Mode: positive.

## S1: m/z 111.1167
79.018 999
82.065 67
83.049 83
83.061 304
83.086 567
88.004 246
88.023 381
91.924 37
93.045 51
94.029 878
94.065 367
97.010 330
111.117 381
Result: Ion formula C8H15+; adduct and structure open. A better scan would help confirm this. Much of the strong signal is not assigned to this ion. Retention time: 1.8 min.

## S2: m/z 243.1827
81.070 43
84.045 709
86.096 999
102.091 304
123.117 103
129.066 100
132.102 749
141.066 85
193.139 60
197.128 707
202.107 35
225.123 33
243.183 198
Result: Small ions: 141.066 C6H9N2O2+, 129.066 C5H9N2O2+, 123.117 C9H15+, 86.096 C5H12N+, 84.045 C4H6NO+. No confident formula. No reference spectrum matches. Retention time: 1.9 min.

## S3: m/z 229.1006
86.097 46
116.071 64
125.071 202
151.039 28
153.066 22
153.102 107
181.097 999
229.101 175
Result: [M+H]+ of C10H16N2O2S; a weak lead is cyclo(methionylpropyl), CSCCC1NC(=O)C2CCCN2C1=O or something close to it. (p = 0.58). Retention time: 1.5 min.
Peak formulas, by exact mass: 86.097 C5H12N+ | 116.071 C5H10NO2+ | 125.071 C6H9N2O+ | 153.102 C8H13N2O+ loss of C2H4OS | 181.097 C9H13N2O2+ loss of CH4S | 229.101 C10H17N2O2S+ (precursor)
Possible structures for C10H16N2O2S [M+H]+ (probability): cyclo(methionylpropyl), CSCCC1NC(=O)C2CCCN2C1=O, p=0.58 | none of these, p=0.42

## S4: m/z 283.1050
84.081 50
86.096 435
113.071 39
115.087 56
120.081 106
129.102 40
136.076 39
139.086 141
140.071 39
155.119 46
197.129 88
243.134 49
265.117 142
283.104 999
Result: [M+Na]+ of C14H16N2O3; a weak lead is cyclo(-L-Phe-D-6-Hyp), O=C1C(Cc2ccccc2)N=C(O)C2(O)CCCN12 or something close to it. Likely class: Carboxylic acids and derivatives. This ion alone may not settle the call. (p = 0.68). Retention time: 1.8 min.
Peak formulas, by exact mass: 84.081 C5H10N+ | 86.096 C5H12N+ | 113.071 C5H9N2O+ | 115.087 C5H11N2O+ | 120.081 C8H10N+ | 129.102 C6H13N2O+ | 136.076 C8H10NO+ | 139.086 C7H11N2O+ | 140.071 C7H10NO2+ | 283.104 C14H16N2NaO3+ (precursor)

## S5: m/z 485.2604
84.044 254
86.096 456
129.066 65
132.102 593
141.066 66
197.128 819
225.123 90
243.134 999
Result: Ion formula probably C22H37N4O8+. Likely class: Carboxylic acids and derivatives. (p = 0.90). Retention time: 1.9 min.
Peak formulas, by exact mass: 84.044 C4H6NO+ | 86.096 C5H12N+ | 129.066 C5H9N2O2+ | 132.102 C6H14NO2+ | 141.066 C6H9N2O2+ | 197.128 C10H17N2O2+ | 225.123 C11H17N2O3+ | 243.134 C11H19N2O4+

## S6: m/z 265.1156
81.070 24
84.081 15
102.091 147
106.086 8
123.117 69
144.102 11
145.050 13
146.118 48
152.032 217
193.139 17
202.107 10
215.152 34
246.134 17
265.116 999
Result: C11H18N2NaO4+; most likely C11H18N2O4 as [M+Na]+. No structure assigned. (p = 0.78). Retention time: 1.8 min.
Peak formulas, by exact mass: 81.070 C6H9+ | 84.081 C5H10N+ | 102.091 C5H12NO+ | 123.117 C9H15+ | 144.102 C7H14NO2+ | 145.050 C6H9O4+ | 146.118 C7H16NO2+ | 152.032 C5H7NNaO3+ | 202.107 C9H16NO4+ loss of C2H2NNa | 265.116 C11H18N2NaO4+ (precursor)
Possible structures for C11H18N2O4 [M+Na]+ (probability): Pyroglutamylleucine, CC(C)CC(NC(=O)C1CCC(=O)N1)C(=O)O, p=0.10 | CC(C)CC1NC(=O)C(CCC(=O)O)NC1=O, p=0.07 | PyroglutamylIsoleucine, CCC(C)C(NC(=O)C1CCC(=O)N1)C(=O)O, p=0.05 | none of these, p=0.78

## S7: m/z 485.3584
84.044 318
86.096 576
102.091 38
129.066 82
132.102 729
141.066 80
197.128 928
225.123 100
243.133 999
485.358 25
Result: Ion formula probably C26H49N2O6+. Likely class: Carboxylic acids and derivatives. (p = 0.68). Retention time: 1.8 min.
Peak formulas, by exact mass: 84.044 C4H6NO+ | 86.096 C5H12N+ | 129.066 C5H9N2O2+ | 132.102 C6H14NO2+ | 141.066 C6H9N2O2+ | 197.128 C10H17N2O2+ | 225.123 C11H17N2O3+ | 243.133 C11H19N2O4+ | 485.358 C26H49N2O6+ (precursor)

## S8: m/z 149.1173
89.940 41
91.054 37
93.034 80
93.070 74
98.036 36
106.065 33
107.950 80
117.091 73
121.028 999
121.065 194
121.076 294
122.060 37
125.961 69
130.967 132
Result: Ion formula C7H17O3+; adduct and structure open. A better scan would help confirm this. Retention time: 1.5 min.

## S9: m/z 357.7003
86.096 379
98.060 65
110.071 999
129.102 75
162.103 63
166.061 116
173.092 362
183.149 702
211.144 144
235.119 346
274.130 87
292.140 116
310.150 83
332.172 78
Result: Small ions: 86.096 C5H12N+. No confident formula. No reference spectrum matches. Retention time: 1.7 min.

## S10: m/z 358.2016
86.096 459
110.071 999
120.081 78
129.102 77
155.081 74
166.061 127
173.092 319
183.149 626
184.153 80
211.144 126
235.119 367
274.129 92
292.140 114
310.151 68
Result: Small ions: 129.102 C6H13N2O+, 120.081 C8H10N+, 86.096 C5H12N+. No confident formula. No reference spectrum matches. Retention time: 1.7 min.

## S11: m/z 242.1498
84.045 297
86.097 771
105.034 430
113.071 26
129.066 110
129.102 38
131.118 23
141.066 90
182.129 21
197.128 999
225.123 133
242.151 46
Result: [M+H]+ of C11H19N3O3; a weak lead is CC(C)CC1NC(=O)C(CCC(N)=O)NC1=O or something close to it. Likely class: Carboxylic acids and derivatives. (p = 0.61). Retention time: 1.6 min.
Peak formulas, by exact mass: 84.045 C4H6NO+ | 86.097 C5H12N+ | 105.034 C7H5O+ | 129.066 C5H9N2O2+ | 141.066 C6H9N2O2+ | 197.128 C10H17N2O2+ loss of CH3NO | 225.123 C11H17N2O3+ loss of NH3 | 242.151 C11H20N3O3+ (precursor)
Possible structures for C11H19N3O3 [M+H]+ (probability): CC(C)CC1NC(=O)C(CCC(N)=O)NC1=O, p=0.61 | 3-(5-butan-2-yl-3,6-dioxopiperazin-2-yl)propanamide, CCC(C)C1NC(=O)C(CCC(N)=O)NC1=O (in silico), p=0.03 | none of these, p=0.36

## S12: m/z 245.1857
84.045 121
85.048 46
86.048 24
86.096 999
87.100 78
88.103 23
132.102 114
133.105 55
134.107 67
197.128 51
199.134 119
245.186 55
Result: [M+H]+ of C12H24N2O3; probably Leucylleucine, CC(C)CC(N)C(=O)NC(CC(C)C)C(=O)O or a near isomer. Likely class: Carboxylic acids and derivatives. (p = 0.82). Retention time: 1.8 min.
Peak formulas, by exact mass: 84.045 C4H6NO+ | 86.096 C5H12N+ | 132.102 C6H14NO2+ | 197.128 C10H17N2O2+ loss of C2H8O | 199.134 C11H19O3+ loss of CH6N2 | 245.186 C12H25N2O3+ (precursor)
Possible structures for C12H24N2O3 [M+H]+ (probability): Leucylleucine, CC(C)CC(N)C(=O)NC(CC(C)C)C(=O)O, p=0.23 | H-Leu-Ile-OH, CCC(C)C(NC(=O)C(N)CC(C)C)C(=O)O, p=0.11 | H-Ile-Leu-OH, CCC(C)C(N)C(=O)NC(CC(C)C)C(=O)O, p=0.06 | Isoleucylisoleucine, CCC(C)C(N)C(=O)NC(C(=O)O)C(C)CC, p=0.03 | none of these, p=0.57

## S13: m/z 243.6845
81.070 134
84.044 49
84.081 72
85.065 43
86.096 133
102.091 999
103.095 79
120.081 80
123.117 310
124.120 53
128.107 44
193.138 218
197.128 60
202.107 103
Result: No confident formula. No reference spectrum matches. Retention time: 1.7 min.

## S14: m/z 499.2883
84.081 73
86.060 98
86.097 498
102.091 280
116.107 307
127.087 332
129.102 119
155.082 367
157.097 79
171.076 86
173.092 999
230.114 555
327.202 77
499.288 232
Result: Small ions: 173.092 C7H13N2O3+, 171.076 C7H11N2O3+, 157.097 C7H13N2O2+, 86.097 C5H12N+, 86.060 C4H8NO+, 84.081 C5H10N+. Tentative formulas, best first: C22H39N6O7+ (100% of fragment height). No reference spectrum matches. Retention time: 1.8 min.

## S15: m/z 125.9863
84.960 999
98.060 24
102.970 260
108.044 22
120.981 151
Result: Probably not a sample metabolite as such: calcium adduct ion, CaC3H4NO2+. (p = 0.65). Retention time: 1.5 min.

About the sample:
Organism: Homo sapiens
Acquired on: Q Exactive
Study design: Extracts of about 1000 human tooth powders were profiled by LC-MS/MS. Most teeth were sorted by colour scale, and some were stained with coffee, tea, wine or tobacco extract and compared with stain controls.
Clinical group: no disease reported
Extract: methanol-water (1:1)
Material: tooth powder
Method: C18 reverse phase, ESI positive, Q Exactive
Study: phase2 1000 teeth
Repository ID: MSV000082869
